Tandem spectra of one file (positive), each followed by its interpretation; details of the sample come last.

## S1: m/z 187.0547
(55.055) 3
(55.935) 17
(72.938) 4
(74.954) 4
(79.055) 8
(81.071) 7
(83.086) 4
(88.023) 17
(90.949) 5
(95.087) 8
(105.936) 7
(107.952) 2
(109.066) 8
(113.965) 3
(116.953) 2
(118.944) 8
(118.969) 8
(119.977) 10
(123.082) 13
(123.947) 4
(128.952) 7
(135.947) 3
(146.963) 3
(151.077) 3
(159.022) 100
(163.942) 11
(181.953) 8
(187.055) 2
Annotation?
Mass differences fit C2H4 to 159.022. Low-mass fragments fit 123.082 C8H11O+, 109.066 C7H9O+, 95.087 C7H11+, 81.071 C6H9+, 79.055 C6H7+. Ranked ion formulas (unconfirmed): C7H11N2O2S+, score 0.15. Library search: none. Elutes at 3.7 min.

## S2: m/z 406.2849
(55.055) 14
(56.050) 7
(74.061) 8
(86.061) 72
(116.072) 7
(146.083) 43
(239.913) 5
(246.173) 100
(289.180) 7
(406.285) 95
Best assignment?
Ranked ion formulas (unconfirmed): C26H36N3O+, score 0.55. Top candidate: [M+H]+ of C26H35N3O. If C26H36N3O+: main product ions: 86.061 C4H8NO+, 74.061 C3H8NO+, 56.050 C3H6N+, 55.055 C4H7+. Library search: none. Elutes at 4.2 min.

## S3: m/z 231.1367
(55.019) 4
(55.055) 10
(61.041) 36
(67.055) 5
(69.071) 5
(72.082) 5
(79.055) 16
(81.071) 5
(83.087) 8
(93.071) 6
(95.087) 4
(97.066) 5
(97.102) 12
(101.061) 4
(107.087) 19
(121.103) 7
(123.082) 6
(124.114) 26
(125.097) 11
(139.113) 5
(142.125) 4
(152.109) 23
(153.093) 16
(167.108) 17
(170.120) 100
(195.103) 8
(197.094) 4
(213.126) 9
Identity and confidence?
Tentative composition C10H19N2O4+. A better scan would help confirm this. Some main peaks are unassigned, so the spectrum may be mixed. Elutes at 4.4 min.

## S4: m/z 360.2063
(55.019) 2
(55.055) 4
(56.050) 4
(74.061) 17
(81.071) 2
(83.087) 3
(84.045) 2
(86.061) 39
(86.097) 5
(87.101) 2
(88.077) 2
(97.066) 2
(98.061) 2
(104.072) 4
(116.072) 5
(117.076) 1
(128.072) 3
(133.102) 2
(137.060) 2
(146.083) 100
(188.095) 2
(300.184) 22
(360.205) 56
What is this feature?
Ion formula C17H30NO7+; adduct and structure open. Some main peaks are unassigned, so the spectrum may be mixed. Elutes at 4.6 min.

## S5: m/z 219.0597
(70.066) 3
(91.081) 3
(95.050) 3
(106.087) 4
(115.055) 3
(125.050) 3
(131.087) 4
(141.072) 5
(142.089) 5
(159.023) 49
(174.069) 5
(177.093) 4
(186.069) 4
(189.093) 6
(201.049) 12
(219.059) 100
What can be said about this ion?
Mass differences fit H2O to 201.049. No confident formula. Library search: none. Elutes at 4.8 min.

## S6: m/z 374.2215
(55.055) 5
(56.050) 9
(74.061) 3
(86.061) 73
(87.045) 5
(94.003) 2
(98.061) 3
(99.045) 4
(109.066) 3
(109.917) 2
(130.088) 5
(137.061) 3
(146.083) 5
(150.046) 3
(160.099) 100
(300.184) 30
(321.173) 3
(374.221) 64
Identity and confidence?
Low-mass fragments fit 86.061 C4H8NO+, 56.050 C3H6N+. No confident formula. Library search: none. Elutes at 4.8 min.

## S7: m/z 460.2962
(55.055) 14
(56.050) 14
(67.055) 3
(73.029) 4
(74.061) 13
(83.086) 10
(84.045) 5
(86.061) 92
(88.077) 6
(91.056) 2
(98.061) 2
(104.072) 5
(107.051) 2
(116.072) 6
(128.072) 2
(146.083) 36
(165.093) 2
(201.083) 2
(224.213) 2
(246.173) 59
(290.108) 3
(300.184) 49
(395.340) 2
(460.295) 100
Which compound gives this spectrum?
Low-mass fragments fit 116.072 C5H10NO2+, 104.072 C4H10NO2+, 88.077 C4H10NO+, 86.061 C4H8NO+, 84.045 C4H6NO+, 83.086 C6H11+, 74.061 C3H8NO+, 56.050 C3H6N+, 55.055 C4H7+. Ranked ion formulas (unconfirmed): C29H38N3O2+, score 0.41. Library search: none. Elutes at 5.1 min.

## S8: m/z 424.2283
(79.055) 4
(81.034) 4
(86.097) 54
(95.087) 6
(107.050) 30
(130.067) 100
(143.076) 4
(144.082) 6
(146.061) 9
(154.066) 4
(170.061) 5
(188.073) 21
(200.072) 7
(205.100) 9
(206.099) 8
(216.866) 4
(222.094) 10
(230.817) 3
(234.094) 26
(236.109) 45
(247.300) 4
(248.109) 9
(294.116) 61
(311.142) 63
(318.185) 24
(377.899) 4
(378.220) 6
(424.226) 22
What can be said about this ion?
Likely formula C24H29N3O4 ([M+H]+, ion C24H30N3O4+). Class: Carboxylic acids and derivatives. A better scan would help confirm this. Elutes at 5.1 min.
Peak formulas, by exact mass: m/z 424.226 precursor; m/z 378.220 C23H28N3O2+ (CH2O2 lost); m/z 311.142 C23H19O+; m/z 248.109 C17H14NO+; m/z 236.109 C16H14NO+; m/z 205.100 C16H13+; m/z 200.072 C12H10NO2+; m/z 170.061 C11H8NO+; m/z 154.066 C11H8N+; m/z 146.061 C9H8NO+; m/z 144.082 C10H10N+; m/z 130.067 C9H8N+; m/z 107.050 C7H7O+; m/z 95.087 C7H11+; m/z 86.097 C5H12N+

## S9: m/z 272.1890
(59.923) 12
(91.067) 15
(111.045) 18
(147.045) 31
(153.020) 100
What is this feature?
Tentative composition C14H26NO4+. A better scan would help confirm this. Elutes at 5.2 min.

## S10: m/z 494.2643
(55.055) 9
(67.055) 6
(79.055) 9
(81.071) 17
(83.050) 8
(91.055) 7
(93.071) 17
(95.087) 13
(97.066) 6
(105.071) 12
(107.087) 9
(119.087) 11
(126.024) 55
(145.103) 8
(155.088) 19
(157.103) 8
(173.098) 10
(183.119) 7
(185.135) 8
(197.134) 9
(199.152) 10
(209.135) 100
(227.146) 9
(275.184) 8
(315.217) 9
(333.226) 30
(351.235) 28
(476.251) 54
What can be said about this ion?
Mass differences fit H2O to 476.251. Low-mass fragments fit 107.087 C8H11+, 97.066 C6H9O+, 95.087 C7H11+, 93.071 C7H9+, 81.071 C6H9+, 79.055 C6H7+, 67.055 C5H7+, 55.055 C4H7+. Ranked ion formulas (unconfirmed): C29H34F2N3O2+, score 0.12. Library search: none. Elutes at 5.4 min.

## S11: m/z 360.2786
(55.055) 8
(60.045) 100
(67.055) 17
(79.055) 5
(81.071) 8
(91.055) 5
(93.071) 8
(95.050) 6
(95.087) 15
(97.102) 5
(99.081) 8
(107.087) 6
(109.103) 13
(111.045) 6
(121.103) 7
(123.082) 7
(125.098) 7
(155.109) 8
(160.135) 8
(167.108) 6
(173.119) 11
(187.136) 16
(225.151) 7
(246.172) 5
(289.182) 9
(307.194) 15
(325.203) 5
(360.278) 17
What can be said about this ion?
Likely formula C19H37NO5 ([M+H]+, ion C19H38NO5+). Elutes at 5.4 min.
Peak formulas, by exact mass: m/z 360.278 precursor; m/z 246.172 C12H24NO4+; m/z 167.108 C10H15O2+; m/z 125.098 C8H13O+; m/z 123.082 C8H11O+; m/z 111.045 C6H7O2+; m/z 109.103 C8H13+; m/z 107.087 C8H11+; m/z 99.081 C6H11O+; m/z 97.102 C7H13+; m/z 95.087 C7H11+; m/z 95.050 C6H7O+; m/z 93.071 C7H9+; m/z 91.055 C7H7+; m/z 81.071 C6H9+; m/z 79.055 C6H7+; m/z 67.055 C5H7+; m/z 60.045 C2H6NO+; m/z 55.055 C4H7+

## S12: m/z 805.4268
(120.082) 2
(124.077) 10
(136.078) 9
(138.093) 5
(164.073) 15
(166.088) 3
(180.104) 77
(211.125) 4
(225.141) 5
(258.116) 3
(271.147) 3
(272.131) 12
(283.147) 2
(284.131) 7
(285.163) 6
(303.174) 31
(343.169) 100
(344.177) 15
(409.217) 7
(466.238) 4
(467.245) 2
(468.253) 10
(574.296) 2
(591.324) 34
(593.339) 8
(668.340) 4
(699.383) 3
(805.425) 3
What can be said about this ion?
Low-mass fragments fit 138.093 C8H12NO+, 124.077 C7H10NO+. No confident formula. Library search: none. Elutes at 5.5 min.

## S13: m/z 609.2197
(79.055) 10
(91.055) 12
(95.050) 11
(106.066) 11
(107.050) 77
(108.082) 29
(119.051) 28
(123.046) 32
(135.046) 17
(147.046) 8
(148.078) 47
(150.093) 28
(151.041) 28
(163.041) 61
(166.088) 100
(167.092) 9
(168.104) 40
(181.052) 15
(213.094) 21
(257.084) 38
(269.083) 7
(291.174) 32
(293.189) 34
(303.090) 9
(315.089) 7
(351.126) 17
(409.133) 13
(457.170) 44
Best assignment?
Tentative composition C36H33O9+. A better scan would help confirm this. Some main peaks are unassigned, so the spectrum may be mixed. Elutes at 5.7 min.

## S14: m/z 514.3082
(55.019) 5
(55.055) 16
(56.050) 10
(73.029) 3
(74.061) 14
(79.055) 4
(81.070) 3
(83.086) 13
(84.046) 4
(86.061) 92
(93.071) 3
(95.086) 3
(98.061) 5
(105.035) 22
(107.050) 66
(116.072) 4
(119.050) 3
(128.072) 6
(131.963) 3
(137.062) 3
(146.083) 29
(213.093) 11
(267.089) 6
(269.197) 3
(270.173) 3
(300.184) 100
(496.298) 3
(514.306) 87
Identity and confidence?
Low-mass fragments fit 128.072 C6H10NO2+, 86.061 C4H8NO+, 83.086 C6H11+, 74.061 C3H8NO+, 56.050 C3H6N+, 55.055 C4H7+. Ranked ion formulas (unconfirmed): C32H40N3O3+, score 0.21. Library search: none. Elutes at 5.9 min.

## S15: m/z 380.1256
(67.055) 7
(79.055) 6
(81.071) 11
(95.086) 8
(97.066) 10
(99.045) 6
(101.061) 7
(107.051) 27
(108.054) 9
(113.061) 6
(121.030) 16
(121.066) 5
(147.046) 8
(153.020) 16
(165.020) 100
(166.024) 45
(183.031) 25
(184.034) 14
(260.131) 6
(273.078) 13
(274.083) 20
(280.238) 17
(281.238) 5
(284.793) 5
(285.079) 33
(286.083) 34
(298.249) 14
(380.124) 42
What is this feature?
Low-mass fragments fit 99.045 C5H7O2+, 97.066 C6H9O+, 95.086 C7H11+, 81.071 C6H9+, 79.055 C6H7+, 67.055 C5H7+. Ranked ion formulas (unconfirmed): C20H18N3O5+, score 0.22. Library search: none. Elutes at 5.9 min.

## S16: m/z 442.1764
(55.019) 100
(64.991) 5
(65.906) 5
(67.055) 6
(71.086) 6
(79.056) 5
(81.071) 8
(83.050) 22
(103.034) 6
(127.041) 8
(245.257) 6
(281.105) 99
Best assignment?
Low-mass fragments fit 81.071 C6H9+, 79.056 C6H7+, 71.086 C5H11+, 67.055 C5H7+, 55.019 C3H3O+. No confident formula. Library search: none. Elutes at 6.4 min.

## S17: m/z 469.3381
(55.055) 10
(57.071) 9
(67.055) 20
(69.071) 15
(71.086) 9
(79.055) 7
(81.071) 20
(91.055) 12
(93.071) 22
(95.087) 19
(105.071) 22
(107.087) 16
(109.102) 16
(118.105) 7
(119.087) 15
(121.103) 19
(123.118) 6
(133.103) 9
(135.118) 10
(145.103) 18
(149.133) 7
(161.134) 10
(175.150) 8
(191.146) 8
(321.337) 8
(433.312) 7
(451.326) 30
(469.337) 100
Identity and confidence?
Mass differences fit H2O to 451.326. Low-mass fragments fit 149.133 C11H17+, 135.118 C10H15+, 123.118 C9H15+, 121.103 C9H13+, 109.102 C8H13+, 107.087 C8H11+, 95.087 C7H11+, 93.071 C7H9+, 91.055 C7H7+, 81.071 C6H9+, 79.055 C6H7+, 71.086 C5H11+, 69.071 C5H9+, 67.055 C5H7+, 57.071 C4H9+, 55.055 C4H7+. Possible markers: 91.055 (benzyl or tropylium). Ranked ion formulas (unconfirmed): C27H49O4S+, score 0.42; C24H45N4O5+, score 0.28. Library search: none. Elutes at 6.6 min.

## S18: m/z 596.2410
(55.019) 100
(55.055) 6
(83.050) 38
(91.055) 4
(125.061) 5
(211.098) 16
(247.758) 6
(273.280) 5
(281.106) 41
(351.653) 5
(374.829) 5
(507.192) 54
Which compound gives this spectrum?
Low-mass fragments fit 55.055 C4H7+, 55.019 C3H3O+. No confident formula. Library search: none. Elutes at 7.1 min.

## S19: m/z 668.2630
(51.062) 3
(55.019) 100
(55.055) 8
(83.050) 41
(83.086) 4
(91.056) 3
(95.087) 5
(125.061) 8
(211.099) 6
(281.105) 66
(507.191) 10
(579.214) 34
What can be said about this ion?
Low-mass fragments fit 125.061 C7H9O2+, 95.087 C7H11+, 55.055 C4H7+, 55.019 C3H3O+. No confident formula. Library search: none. Elutes at 7.1 min.

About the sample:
Organism or sample type: Mus musculus
Mass spectrometer: Q Exactive
Dataset: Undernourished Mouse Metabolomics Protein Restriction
